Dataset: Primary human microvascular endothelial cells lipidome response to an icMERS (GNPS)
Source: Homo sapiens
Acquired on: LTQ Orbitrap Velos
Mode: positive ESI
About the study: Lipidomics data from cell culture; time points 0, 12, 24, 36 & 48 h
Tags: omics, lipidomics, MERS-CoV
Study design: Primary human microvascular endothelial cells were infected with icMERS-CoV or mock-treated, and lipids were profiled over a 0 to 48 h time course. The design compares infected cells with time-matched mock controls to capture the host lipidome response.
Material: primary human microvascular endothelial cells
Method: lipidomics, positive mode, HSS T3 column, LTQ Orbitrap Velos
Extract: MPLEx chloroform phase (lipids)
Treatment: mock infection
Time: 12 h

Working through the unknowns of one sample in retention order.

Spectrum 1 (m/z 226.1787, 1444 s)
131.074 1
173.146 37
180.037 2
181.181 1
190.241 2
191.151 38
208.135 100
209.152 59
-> Ion formula C13H24NO2+; adduct and structure open. A better scan would help confirm this. Much of the strong signal is not assigned to this ion.

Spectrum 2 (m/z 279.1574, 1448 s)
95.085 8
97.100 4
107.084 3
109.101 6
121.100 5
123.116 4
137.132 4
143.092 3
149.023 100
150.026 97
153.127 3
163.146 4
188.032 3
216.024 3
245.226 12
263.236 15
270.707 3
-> Ion C16H23O4+, likely [M+H]+ of C16H22O4; structure open. Much of the strong signal is not assigned to this ion.

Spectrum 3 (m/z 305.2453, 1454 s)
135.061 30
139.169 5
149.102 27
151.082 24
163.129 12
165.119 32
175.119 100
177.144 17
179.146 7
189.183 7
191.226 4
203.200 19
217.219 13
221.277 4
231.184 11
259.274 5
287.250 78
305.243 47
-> Best ion formula, uncertain: C20H33O2+. Much of the strong signal is not assigned to this ion.

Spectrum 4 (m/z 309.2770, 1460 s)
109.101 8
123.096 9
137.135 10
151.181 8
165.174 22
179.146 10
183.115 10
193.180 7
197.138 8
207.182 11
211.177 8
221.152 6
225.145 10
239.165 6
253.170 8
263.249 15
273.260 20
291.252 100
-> Best ion formula, uncertain: C20H37O2+. Much of the strong signal is not assigned to this ion.

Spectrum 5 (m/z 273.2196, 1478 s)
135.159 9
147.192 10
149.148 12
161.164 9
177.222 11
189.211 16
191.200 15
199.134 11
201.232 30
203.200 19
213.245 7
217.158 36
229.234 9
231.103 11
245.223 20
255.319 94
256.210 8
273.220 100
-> Ion formula C19H29O+; adduct and structure open. A better scan would help confirm this.

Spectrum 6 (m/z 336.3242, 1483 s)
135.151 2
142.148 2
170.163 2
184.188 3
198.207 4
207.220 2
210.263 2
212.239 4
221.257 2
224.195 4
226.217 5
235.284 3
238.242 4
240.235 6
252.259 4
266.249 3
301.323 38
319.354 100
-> Ion formula C22H42NO+; adduct and structure open. A better scan would help confirm this. Much of the strong signal is not assigned to this ion.

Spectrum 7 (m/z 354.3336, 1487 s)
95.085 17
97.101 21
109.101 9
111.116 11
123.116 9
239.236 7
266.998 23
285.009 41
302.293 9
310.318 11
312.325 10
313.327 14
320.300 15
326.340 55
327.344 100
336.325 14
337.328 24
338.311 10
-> Neutral losses: H2O to 336.325, CO to 326.340. By mass alone: 123.116 C9H15+, 111.116 C8H15+, 109.101 C8H13+, 97.101 C7H13+, 95.085 C7H11+. No confident formula. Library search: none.

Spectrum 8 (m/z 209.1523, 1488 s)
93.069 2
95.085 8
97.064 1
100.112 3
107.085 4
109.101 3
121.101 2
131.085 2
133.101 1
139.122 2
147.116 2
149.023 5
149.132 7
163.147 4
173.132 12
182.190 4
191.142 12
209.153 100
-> Ion C13H21O2+, likely [M+H]+ of C13H20O2; structure open.
Assigned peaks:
- m/z 209.153 precursor
- m/z 191.142 C13H19O+ (loss of H2O)
- m/z 173.132 C13H17+ (loss of 2 H2O)
- m/z 163.147 C12H19+ (loss of CH2O2)
- m/z 149.132 C11H17+ (loss of C2H4O2)
- m/z 147.116 C11H15+ (loss of C2H6O2)
- m/z 133.101 C10H13+ (loss of C3H8O2)
- m/z 131.085 C10H11+ (loss of C3H10O2)
- m/z 121.101 C9H13+ (loss of C4H8O2)
- m/z 109.101 C8H13+ (loss of C5H8O2)
- m/z 107.085 C8H11+ (loss of C5H10O2)
- m/z 97.064 C6H9O+ (loss of C7H12O)
- m/z 95.085 C7H11+ (loss of C6H10O2)
- m/z 93.069 C7H9+ (loss of C6H12O2)

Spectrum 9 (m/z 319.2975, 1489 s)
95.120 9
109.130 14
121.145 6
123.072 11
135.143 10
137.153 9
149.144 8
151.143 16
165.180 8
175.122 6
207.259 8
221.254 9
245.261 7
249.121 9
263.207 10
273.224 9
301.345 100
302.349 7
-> Ion formula C22H39O+; adduct and structure open. A better scan would help confirm this. Much of the strong signal is not assigned to this ion.

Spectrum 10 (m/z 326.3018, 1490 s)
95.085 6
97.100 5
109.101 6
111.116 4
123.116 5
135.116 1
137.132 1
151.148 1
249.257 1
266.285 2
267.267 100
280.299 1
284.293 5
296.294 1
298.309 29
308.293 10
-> Ion C20H40NO2+, likely [M+H]+ of C20H39NO2; structure open.
Ranked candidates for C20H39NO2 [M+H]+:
- 18% N-(2-oxoethyl)octadecanamide, CCCCCCCCCCCCCCCCCC(=O)NCC=O
- 82% none of these
Assigned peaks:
- m/z 308.293 C20H38NO+ (loss of H2O)
- m/z 298.309 C19H40NO+ (loss of CO)
- m/z 284.293 C18H38NO+ (loss of C2H2O)
- m/z 267.267 C18H35O+ (loss of C2H5NO)
- m/z 123.116 C9H15+
- m/z 109.101 C8H13+
- m/z 97.100 C7H13+
- m/z 95.085 C7H11+

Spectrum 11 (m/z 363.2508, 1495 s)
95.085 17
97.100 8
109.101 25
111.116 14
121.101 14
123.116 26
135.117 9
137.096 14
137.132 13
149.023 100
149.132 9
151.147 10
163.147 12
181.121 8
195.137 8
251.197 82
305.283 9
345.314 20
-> Ion C22H35O4+, likely [M+H]+ of C22H34O4; structure open.
Assigned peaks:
- m/z 195.137 C12H19O2+ (loss of C10H16O2)
- m/z 181.121 C11H17O2+ (loss of C11H18O2)
- m/z 163.147 C12H19+
- m/z 151.147 C11H19+
- m/z 149.132 C11H17+
- m/z 149.023 C8H5O3+
- m/z 137.132 C10H17+
- m/z 137.096 C9H13O+
- m/z 135.117 C10H15+
- m/z 123.116 C9H15+
- m/z 121.101 C9H13+
- m/z 111.116 C8H15+
- m/z 109.101 C8H13+
- m/z 97.100 C7H13+
- m/z 95.085 C7H11+

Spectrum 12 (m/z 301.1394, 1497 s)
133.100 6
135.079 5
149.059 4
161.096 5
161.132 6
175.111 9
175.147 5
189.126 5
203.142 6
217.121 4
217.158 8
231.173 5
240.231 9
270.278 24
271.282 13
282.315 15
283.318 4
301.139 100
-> Best ion formula, uncertain: C16H22NaO4+. The call may need more than this one scan.

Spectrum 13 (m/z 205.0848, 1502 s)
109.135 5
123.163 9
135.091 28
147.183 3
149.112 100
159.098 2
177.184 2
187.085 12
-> Best ion formula, uncertain: C12H13O3+. A better scan would help confirm this. Much of the strong signal is not assigned to this ion.

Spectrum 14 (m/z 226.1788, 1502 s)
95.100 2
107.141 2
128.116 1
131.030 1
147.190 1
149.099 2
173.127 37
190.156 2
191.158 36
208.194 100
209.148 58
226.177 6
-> Ion formula C13H24NO2+; adduct and structure open. A better scan would help confirm this. Much of the strong signal is not assigned to this ion.

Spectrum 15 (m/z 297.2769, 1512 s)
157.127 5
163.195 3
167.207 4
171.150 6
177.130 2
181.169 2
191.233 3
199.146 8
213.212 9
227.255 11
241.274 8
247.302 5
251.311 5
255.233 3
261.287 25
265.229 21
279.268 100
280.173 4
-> Tentatively the lipid FA 19:1 (C19H36O2, [M+H]+).
Assigned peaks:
- m/z 279.268 C19H35O+ (loss of H2O)
